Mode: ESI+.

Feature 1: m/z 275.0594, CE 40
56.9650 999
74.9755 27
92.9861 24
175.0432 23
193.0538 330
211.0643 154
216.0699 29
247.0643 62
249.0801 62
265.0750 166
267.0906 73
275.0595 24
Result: Reads as calcium adduct ion (CaC13H15O4+).

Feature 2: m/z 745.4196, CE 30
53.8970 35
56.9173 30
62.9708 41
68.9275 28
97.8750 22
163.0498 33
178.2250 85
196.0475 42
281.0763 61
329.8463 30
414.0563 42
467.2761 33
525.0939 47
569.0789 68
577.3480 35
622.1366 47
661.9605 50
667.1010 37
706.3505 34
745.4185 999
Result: Tentative composition C32H66NaO17+. Another ion of the same compound would help confirm this.

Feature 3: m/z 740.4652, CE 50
63.0561 55
64.9580 47
86.9419 43
87.0442 218 C4H7O2+
89.0599 999 C4H9O2+
120.0227 32
133.0856 78 C6H13O3+
169.1129 50
189.0255 45
199.0246 44 C8H7O6+
210.8662 51
266.2083 55
293.0693 186
296.0388 46
337.0037 104
342.6945 46
348.7883 48
356.8603 36
487.5625 48
487.7708 48
496.5916 48
510.2912 43
535.7969 46
544.3661 51
564.2393 51
Result: [M+NH4]+ of C32H66O17; best candidate, uncertain: HO-PEG16-OH, OCCOCCOCCOCCOCCOCCOCCOCCOCCOCCOCCOCCOCCOCCOCCOCCO.
Structure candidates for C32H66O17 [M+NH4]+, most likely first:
HO-PEG16-OH, OCCOCCOCCOCCOCCOCCOCCOCCOCCOCCOCCOCCOCCOCCOCCOCCO 0.54
other 0.46

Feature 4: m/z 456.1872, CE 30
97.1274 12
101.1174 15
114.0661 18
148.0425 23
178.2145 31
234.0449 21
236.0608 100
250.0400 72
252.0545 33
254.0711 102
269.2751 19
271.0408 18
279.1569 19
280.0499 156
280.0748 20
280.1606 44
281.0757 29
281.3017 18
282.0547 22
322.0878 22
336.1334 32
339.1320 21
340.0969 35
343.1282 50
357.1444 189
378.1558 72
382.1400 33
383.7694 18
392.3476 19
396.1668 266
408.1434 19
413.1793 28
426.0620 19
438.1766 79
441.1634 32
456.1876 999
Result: Mass differences fit H2O to 438.1766, C2H4O2 to 396.1668. By mass alone: 114.0661 C4H8N3O+. No confident formula. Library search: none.

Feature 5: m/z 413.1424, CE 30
70.0440 21
144.9810 32
159.1169 24
163.0752 25
166.8314 22
175.1475 21
177.1273 25
191.1434 34
200.1128 22
201.1274 28
219.1384 62 C14H19O2+
232.9274 27
234.0481 22
237.0784 65
237.1102 999 C11H18NaO4+
243.0736 30
243.2117 24
255.0906 50
255.1086 44 C9H19O8+
300.1007 23
300.7005 21
333.1325 26
395.1628 26
Result: Ion C17H26NaO10+, likely [M+Na]+ of C17H26O10; structure open.

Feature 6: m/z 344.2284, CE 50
56.9648 47
67.0542 53 C5H7+
81.0701 56 C6H9+
84.9599 46
85.0286 183 C4H5O2+
87.0440 48 C4H7O2+
89.0599 999 C4H9O2+
91.0544 43 C7H7+
94.0529 23
95.0856 51 C7H11+
116.9845 51
131.0001 130
133.0858 90 C6H13O3+
143.0000 102
146.9946 39
148.9744 68
158.9586 63
158.9948 53
170.9951 81
173.0112 51
174.9900 143
183.9462 39
185.0105 46
189.0055 151
194.9953 39
199.0267 45
241.1116 65
334.0075 41
Result: [M+NH4]+ of C14H30O8; best candidate, uncertain: heptaethylene glycol, OCCOCCOCCOCCOCCOCCOCCO. Class: Organooxygen compounds. A better scan would help confirm this.
Structure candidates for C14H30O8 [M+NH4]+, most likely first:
heptaethylene glycol, OCCOCCOCCOCCOCCOCCOCCO 0.59
other 0.41

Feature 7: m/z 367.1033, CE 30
85.0285 33
144.9811 46
162.9920 47
191.0707 999 C11H11O3+
191.1071 22
289.0558 21
Result: Ion C17H19O9+, likely [M+H]+ of C17H18O9; structure open.

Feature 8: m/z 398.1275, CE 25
84.0811 154 C5H10N+
102.0917 343 C5H12NO+
128.0708 54 C6H10NO2+
131.0493 71 C9H7O+
149.0600 121 C9H9O2+
189.0912 57 C12H13O2+
210.0445 31
217.0863 90 C13H13O3+
266.1075 172
297.0431 20
300.1598 108 C18H22NO3+ (loss of H2O4S)
318.1705 999 C18H24NO4+ (loss of SO3)
398.1268 133 precursor
Result: Tentative composition C18H24NO7S+.

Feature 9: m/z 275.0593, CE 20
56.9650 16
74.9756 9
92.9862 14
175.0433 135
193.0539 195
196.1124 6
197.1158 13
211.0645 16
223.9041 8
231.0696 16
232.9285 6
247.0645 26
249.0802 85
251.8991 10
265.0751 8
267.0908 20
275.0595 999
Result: Reads as calcium adduct ion (CaC13H15O4+).

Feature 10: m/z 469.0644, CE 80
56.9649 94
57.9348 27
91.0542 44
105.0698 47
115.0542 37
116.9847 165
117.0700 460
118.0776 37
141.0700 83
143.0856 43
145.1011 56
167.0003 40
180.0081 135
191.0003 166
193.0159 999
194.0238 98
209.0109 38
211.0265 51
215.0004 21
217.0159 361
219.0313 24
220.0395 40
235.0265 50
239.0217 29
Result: By mass alone: 145.1011 C11H13+, 141.0700 C11H9+, 117.0700 C9H9+. No confident formula. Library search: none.

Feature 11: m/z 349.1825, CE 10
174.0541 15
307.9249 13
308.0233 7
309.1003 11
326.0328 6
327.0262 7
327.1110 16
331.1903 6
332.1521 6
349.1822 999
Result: Tentative composition C20H29O3S+. A better scan would help confirm this.

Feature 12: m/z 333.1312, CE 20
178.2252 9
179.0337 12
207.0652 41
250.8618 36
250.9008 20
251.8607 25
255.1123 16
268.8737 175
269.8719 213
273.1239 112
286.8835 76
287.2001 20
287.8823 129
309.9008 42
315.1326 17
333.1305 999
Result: Ion formula C16H22NaO6+; adduct and structure open. A better scan would help confirm this.

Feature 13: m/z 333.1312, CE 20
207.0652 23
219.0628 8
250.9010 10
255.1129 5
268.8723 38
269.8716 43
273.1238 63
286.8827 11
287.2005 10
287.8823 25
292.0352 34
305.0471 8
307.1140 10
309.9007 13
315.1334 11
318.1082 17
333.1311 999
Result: Ion formula C16H22NaO6+; adduct and structure open. A better scan would help confirm this.

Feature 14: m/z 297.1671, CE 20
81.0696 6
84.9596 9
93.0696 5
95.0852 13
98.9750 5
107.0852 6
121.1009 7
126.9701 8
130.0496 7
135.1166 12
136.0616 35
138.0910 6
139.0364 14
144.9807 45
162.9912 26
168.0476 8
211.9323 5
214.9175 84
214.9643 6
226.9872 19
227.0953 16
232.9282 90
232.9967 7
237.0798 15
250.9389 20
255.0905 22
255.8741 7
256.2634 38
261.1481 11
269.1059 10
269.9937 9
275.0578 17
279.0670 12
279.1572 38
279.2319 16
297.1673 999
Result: Tentative composition C14H26NaO5+. The call may need more than this one scan.

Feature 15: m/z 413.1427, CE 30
155.0343 96 C7H7O4+
163.0754 21
191.1071 45 C12H15O2+
219.1383 42 C14H19O2+
237.0773 176
237.1101 999 C11H18NaO4+
237.1474 23
255.0909 61
Result: Ion C17H26NaO10+, likely [M+Na]+ of C17H26O10; structure open.

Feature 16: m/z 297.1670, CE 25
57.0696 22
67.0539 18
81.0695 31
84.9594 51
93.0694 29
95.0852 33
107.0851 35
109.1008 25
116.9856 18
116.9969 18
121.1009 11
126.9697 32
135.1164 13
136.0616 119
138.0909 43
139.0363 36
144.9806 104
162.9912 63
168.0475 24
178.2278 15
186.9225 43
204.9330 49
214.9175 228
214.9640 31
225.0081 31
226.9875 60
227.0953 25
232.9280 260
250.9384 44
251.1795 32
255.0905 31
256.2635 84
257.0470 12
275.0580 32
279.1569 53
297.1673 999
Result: Mass differences fit H2O to 279.1569. By mass alone: 136.0616 C5H6N5+, 95.0852 C7H11+, 67.0539 C5H7+, 57.0696 C4H9+. Commonly read as 136.0616 (protonated adenine), though other structures fit. No confident formula. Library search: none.

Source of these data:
Study organism: Homo sapiens
Study: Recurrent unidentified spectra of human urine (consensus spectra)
